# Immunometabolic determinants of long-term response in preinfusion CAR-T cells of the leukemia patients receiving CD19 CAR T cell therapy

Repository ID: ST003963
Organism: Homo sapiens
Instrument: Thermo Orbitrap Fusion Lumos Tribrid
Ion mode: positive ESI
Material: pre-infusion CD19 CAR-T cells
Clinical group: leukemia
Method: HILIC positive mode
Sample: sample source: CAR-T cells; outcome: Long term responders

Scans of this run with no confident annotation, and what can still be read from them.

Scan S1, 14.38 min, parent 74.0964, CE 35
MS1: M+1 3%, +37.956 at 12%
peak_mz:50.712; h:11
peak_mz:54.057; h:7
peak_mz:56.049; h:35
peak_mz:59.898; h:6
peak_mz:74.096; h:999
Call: The ion is C4H12N+. May be an in-source fragment.

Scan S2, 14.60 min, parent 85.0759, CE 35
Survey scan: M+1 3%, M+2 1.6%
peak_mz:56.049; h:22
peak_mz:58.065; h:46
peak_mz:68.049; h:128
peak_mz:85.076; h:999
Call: C4H9N2+; most likely C4H8N2 as [M+H]+. No structure assigned. (p = 0.71).
Structure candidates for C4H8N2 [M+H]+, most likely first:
  4-aminobutanenitrile, N#CCCCN, p=0.06
  2-methylpropane-1,3-diimine, CC(C=N)C=N, p=0.04
  something else, p=0.90
Peaks:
  85.076 = C4H9N2+ precursor
  68.049 = C4H6N+ (loss of NH3)
  58.065 = C3H8N+ (loss of HCN)
  56.049 = C3H6N+ (loss of CH3N)

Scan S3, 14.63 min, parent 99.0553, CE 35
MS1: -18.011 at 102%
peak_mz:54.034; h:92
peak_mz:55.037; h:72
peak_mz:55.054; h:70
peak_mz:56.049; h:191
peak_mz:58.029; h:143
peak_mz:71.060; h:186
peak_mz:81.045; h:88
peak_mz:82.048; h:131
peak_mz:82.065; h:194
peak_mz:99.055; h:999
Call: The ion is C4H7N2O+. (p = 1.00).
Peaks:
  99.055 = C4H7N2O+ precursor
  81.045 = C4H5N2+ (loss of H2O)
  71.060 = C3H7N2+ (loss of CO)
  58.029 = C2H4NO+ (loss of C2H3N)
  56.049 = C3H6N+ (loss of HNCO)
  54.034 = C3H4N+ (loss of CH3NO)

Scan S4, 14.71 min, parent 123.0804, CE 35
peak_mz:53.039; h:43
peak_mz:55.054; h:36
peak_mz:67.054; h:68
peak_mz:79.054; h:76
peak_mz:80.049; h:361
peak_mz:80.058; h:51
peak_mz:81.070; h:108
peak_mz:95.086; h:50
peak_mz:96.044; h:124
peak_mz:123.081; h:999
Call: C8H11O+; most likely C8H10O as [M+H]+. No structure assigned. The spectrum may be mixed.

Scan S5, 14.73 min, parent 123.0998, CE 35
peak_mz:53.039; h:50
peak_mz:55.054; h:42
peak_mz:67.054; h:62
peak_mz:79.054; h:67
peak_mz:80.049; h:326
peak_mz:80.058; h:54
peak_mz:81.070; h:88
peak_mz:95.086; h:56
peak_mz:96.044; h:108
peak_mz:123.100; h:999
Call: The ion is C8H12N+. What was isolated is the M+1 isotope of that ion. (p = 0.94) The spectrum may be mixed.

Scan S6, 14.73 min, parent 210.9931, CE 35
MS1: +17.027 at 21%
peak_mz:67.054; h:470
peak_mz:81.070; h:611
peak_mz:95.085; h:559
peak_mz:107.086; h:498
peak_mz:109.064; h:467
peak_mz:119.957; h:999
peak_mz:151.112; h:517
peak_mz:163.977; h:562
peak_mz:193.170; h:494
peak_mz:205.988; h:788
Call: Reads as inorganic or metal-containing ion. A better scan would help confirm this. (p = 0.78)

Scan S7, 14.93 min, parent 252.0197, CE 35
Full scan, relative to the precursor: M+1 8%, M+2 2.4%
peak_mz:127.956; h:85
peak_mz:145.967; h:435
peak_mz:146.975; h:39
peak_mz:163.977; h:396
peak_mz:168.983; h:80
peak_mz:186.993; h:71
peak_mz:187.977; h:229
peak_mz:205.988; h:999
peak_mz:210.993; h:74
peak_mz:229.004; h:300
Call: Reads as inorganic or metal-containing ion. (p = 0.80)

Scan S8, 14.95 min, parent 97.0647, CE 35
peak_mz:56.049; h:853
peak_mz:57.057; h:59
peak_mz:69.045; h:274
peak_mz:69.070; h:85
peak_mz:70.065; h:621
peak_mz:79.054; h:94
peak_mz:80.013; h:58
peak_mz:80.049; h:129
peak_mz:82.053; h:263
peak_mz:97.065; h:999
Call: Low-mass fragments fit 79.054 C6H7+, 69.070 C5H9+, 69.045 C3H5N2+, 56.049 C3H6N+. The spectrum may be mixed.

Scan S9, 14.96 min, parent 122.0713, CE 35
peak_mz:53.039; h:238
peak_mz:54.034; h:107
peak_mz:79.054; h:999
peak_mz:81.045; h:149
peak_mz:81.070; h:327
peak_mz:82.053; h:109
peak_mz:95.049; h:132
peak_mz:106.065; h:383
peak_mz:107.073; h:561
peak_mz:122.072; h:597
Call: C6H8N3+; most likely C6H7N3 as [M+H]+. No structure assigned. The spectrum may be mixed.

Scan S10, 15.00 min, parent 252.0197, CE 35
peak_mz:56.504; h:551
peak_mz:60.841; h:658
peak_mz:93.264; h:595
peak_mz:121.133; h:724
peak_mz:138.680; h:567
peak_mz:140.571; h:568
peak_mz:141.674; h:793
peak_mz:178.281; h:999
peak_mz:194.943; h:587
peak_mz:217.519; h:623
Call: Reads as inorganic or metal-containing ion. A better scan would help confirm this. (p = 0.78)

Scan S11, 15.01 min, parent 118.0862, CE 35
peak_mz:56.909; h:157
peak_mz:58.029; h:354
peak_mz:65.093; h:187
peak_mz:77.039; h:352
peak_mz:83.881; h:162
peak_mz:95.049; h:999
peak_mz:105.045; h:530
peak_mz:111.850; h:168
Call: Best ion formula, uncertain: C5H12NO2+. Much of the strong signal is not assigned to this ion.
